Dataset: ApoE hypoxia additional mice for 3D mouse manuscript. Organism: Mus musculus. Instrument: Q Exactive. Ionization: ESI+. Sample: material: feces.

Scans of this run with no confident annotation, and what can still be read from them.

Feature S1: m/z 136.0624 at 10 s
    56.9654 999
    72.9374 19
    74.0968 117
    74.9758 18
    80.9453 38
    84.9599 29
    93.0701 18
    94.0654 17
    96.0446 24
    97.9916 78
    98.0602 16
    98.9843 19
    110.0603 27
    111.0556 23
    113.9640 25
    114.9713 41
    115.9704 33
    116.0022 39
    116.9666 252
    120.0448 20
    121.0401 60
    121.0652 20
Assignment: Best ion formula, uncertain: C5H6N5+. This scan alone may not settle the call. Much of the strong signal is not assigned to this ion.

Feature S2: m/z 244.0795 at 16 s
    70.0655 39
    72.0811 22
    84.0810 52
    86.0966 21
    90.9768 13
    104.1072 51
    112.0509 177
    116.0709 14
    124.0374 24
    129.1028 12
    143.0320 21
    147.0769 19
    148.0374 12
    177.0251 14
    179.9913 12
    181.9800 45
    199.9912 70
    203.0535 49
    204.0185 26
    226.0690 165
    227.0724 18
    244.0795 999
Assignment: Ion C8H15NNaO6+, likely [M+Na]+ of C8H15NO6; structure open. Likely class: Organooxygen compounds. Estimated probability 0.95.
Peak assignments: 70.0655 C4H8N+; 72.0811 C4H10N+; 84.0810 C5H10N+; 86.0966 C5H12N+; 104.1072 C5H14NO+; 116.0709 C5H10NO2+; 124.0374 C4H7NNaO2+; 143.0320 C4H8NaO4+; 203.0535 C6H12NaO6+ loss of C2H3N; 226.0690 C8H13NNaO5+ loss of H2O; 244.0795 C8H15NNaO6+ precursor
Chance of each structure for C8H15NO6 [M+Na]+: CN(C=O)C1C(O)OC(CO)C(O)C1O (26%); N-Acetyl-D-Mannosamine, CC(=O)NC(C=O)C(O)C(O)C(O)CO (11%); N-acetylglucosamine, CC(=O)NC1C(O)OC(CO)C(O)C1O (10%); something else (53%)

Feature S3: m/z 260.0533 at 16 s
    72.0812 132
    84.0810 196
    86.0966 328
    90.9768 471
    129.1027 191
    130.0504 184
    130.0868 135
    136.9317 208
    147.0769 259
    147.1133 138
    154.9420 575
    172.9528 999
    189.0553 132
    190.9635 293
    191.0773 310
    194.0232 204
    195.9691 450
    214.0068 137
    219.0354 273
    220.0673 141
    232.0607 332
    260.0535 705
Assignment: Best ion formula, uncertain: C6H15NO8P+. This spectrum alone may not be enough to confirm it. Much of the strong signal is not assigned to this ion.
